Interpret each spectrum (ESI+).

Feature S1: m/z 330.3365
70.0648 (2) 88.0755 (7) 102.0926 (3) 105.0354 (5) 106.0861 (8)
137.0057 (2) 149.0599 (19) 150.0655 (2) 171.0120 (2) 286.3121 (3)(C18H40NO+)
312.3256 (15)(C20H42NO+) 313.3279 (3) 330.3365 (100)(precursor)
-> Ion formula C20H44NO2+; adduct and structure open. Elutes at 7.0 min.

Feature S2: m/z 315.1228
105.0342 (35)(C7H5O+) 149.0591 (100)(C9H9O2+) 150.0600 (11)
-> Likely Diethylene glycol dibenzoate, O=C(OCCOCCOC(=O)c1ccccc1)c1ccccc1 or a close isomer (C18H18O5, [M+H]+). Elutes at 6.5 min.
Ranked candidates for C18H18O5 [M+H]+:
Diethylene glycol dibenzoate, O=C(OCCOCCOC(=O)c1ccccc1)c1ccccc1, p=42%
not listed, p=58%

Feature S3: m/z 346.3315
88.0762 (5)(C4H10NO+) 102.0913 (7)(C5H12NO+) 163.0761 (3) 164.0833 (4) 240.2667 (3)
284.2942 (93)(C18H38NO+) 285.2959 (20) 286.3022 (4) 328.3237 (6) 329.3286 (3)
346.3339 (100)(precursor)
-> Tentatively 2-[2-(2-hydroxyethoxy)ethyl-tetradecylamino]ethanol, CCCCCCCCCCCCCCN(CCO)CCOCCO or a related isomer (C20H43NO3, [M+H]+). Class: Organonitrogen compounds. Elutes at 6.4 min.
Ranked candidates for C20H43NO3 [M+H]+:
2-[2-(2-hydroxyethoxy)ethyl-tetradecylamino]ethanol, CCCCCCCCCCCCCCN(CCO)CCOCCO, p=63%
not listed, p=37%

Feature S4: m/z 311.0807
92.0495 (16)(C6H6N+) 108.0441 (32)(C6H6NO+) 109.0466 (3) 110.0598 (4) 125.0574 (2)
127.0489 (3) 141.0518 (4) 154.0606 (10)(C6H8N3O2+) 155.0687 (9) 156.0109 (38)(C6H6NO2S+)
156.0761 (100)(C6H10N3O2+) 157.0143 (2) 157.0784 (7) 173.0586 (7) 218.0224 (9)(C6H8N3O4S+)
230.0790 (5) 245.1029 (12)(C12H13N4O2+) 311.0805 (19)(precursor)
-> [M+H]+ of C12H14N4O4S, probably Sulfadimethoxine, COc1cc(NS(=O)(=O)c2ccc(N)cc2)nc(OC)n1. Class: Benzene and substituted derivatives. Elutes at 4.4 min.
Ranked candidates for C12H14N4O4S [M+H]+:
Sulfadimethoxine, COc1cc(NS(=O)(=O)c2ccc(N)cc2)nc(OC)n1, p=79%
sulphamoprine, COc1cc(OC)nc(NS(=O)(=O)c2ccc(N)cc2)n1, p=9%
Sulfadoxine, COc1ncnc(NS(=O)(=O)c2ccc(N)cc2)c1OC, p=5%
not listed, p=7%

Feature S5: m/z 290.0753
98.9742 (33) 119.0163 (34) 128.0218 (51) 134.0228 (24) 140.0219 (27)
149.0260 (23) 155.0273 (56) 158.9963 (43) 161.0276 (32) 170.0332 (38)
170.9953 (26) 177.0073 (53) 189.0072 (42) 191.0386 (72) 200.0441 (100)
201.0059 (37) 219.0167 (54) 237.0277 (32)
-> Likely calcium adduct ion: CaC6H20NO9+. Elutes at 0.2 min.

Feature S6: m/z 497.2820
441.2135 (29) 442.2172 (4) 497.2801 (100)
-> Ion formula C28H43NaO4P+; adduct and structure open. Another ion of the same compound would help confirm this. Elutes at 8.4 min.

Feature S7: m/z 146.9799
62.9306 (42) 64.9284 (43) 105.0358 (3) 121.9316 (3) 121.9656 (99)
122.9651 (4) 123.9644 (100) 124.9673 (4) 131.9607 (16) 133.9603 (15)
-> Likely inorganic or metal-containing ion. Elutes at 9.6 min.

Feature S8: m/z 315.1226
105.0328 (34)(C7H5O+) 106.0343 (3) 149.0596 (100)(C9H9O2+) 150.0613 (13)
-> Likely Diethylene glycol dibenzoate, O=C(OCCOCCOC(=O)c1ccccc1)c1ccccc1 or a close isomer (C18H18O5, [M+H]+). Elutes at 5.4 min.
Ranked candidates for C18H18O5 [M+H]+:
Diethylene glycol dibenzoate, O=C(OCCOCCOC(=O)c1ccccc1)c1ccccc1, p=42%
not listed, p=58%

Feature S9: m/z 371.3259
268.2630 (100)(C17H34NO+) 269.2685 (19) 276.4814 (4) 288.4854 (4) 297.4884 (11)
298.4872 (4) 306.4923 (3) 307.4864 (4) 308.4934 (3) 317.4966 (5)
347.1789 (4)
-> Tentative composition C21H43N2O3+. Elutes at 6.3 min.

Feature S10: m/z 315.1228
105.0335 (33)(C7H5O+) 106.0364 (3) 149.0591 (100)(C9H9O2+) 150.0624 (11) 313.2061 (2)
-> Likely Diethylene glycol dibenzoate, O=C(OCCOCCOC(=O)c1ccccc1)c1ccccc1 or a close isomer (C18H18O5, [M+H]+). Elutes at 0.0 min.
Ranked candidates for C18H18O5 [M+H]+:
Diethylene glycol dibenzoate, O=C(OCCOCCOC(=O)c1ccccc1)c1ccccc1, p=42%
not listed, p=58%

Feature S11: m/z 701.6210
105.0695 (3) 117.0709 (2) 131.0851 (3) 355.3001 (10)(C25H39O+) 356.3031 (2)
367.3012 (3) 384.3274 (100)(C26H42NO+) 385.3303 (31) 386.3358 (4) 401.3537 (59)(C26H45N2O+)
402.3583 (18) 403.3581 (2) 665.5989 (39)(C44H77N2O2+) 666.6041 (19) 667.6014 (4)
698.4699 (3) 699.4768 (10) 699.9802 (10)
-> Tentative composition C44H81N2O4+. Class: Fatty Acyls. Elutes at 9.6 min.
Ranked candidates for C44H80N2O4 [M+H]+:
CCCCCCC(O)CCCCCCCCCCC(=O)NCc1cccc(CNC(=O)CCCCCCCCCCC(O)CCCCCC)c1, p=28%
CCCCCCC(O)CCCCCCCCCCC(=O)NCc1ccc(CNC(=O)CCCCCCCCCCC(O)CCCCCC)cc1, p=17%
CCCCCCCC(O)CCCCCCCCCC(=O)NCc1cccc(CNC(=O)CCCCCCCCCC(O)CCCCCCC)c1, p=3%
not listed, p=52%

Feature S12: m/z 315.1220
105.0333 (35)(C7H5O+) 106.0376 (3) 149.0596 (100)(C9H9O2+) 150.0611 (10)
-> Likely Diethylene glycol dibenzoate, O=C(OCCOCCOC(=O)c1ccccc1)c1ccccc1 or a close isomer (C18H18O5, [M+H]+). Elutes at 6.5 min.
Ranked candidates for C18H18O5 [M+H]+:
Diethylene glycol dibenzoate, O=C(OCCOCCOC(=O)c1ccccc1)c1ccccc1, p=42%
not listed, p=58%

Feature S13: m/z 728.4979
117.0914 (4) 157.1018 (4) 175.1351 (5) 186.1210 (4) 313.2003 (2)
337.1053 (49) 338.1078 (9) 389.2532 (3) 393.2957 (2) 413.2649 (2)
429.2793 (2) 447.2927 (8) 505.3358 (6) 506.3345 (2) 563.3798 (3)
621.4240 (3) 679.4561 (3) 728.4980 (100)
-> Low-mass fragments fit 157.1018 C12H13+, 117.0914 C6H13O2+. Elutes at 9.7 min.

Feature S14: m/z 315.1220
105.0338 (37)(C7H5O+) 106.0369 (3) 149.0594 (100)(C9H9O2+) 150.0650 (11)
-> Likely Diethylene glycol dibenzoate, O=C(OCCOCCOC(=O)c1ccccc1)c1ccccc1 or a close isomer (C18H18O5, [M+H]+). Elutes at 0.6 min.
Ranked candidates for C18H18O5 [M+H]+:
Diethylene glycol dibenzoate, O=C(OCCOCCOC(=O)c1ccccc1)c1ccccc1, p=42%
not listed, p=58%

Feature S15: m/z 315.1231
77.0348 (2) 105.0331 (34)(C7H5O+) 106.0373 (4) 149.0593 (100)(C9H9O2+) 150.0639 (11)
259.0861 (2)
-> Likely Diethylene glycol dibenzoate, O=C(OCCOCCOC(=O)c1ccccc1)c1ccccc1 or a close isomer (C18H18O5, [M+H]+). Elutes at 4.3 min.
Ranked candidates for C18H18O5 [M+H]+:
Diethylene glycol dibenzoate, O=C(OCCOCCOC(=O)c1ccccc1)c1ccccc1, p=42%
not listed, p=58%

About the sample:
MS platform: maXis
Sample: run type: blank; method: solvent blank
Data set: GFOP - Food - Plate2 fruit vegetable
Tags: Global FoodOmics, GFOP, Food, fruit, vegetable, microbiome
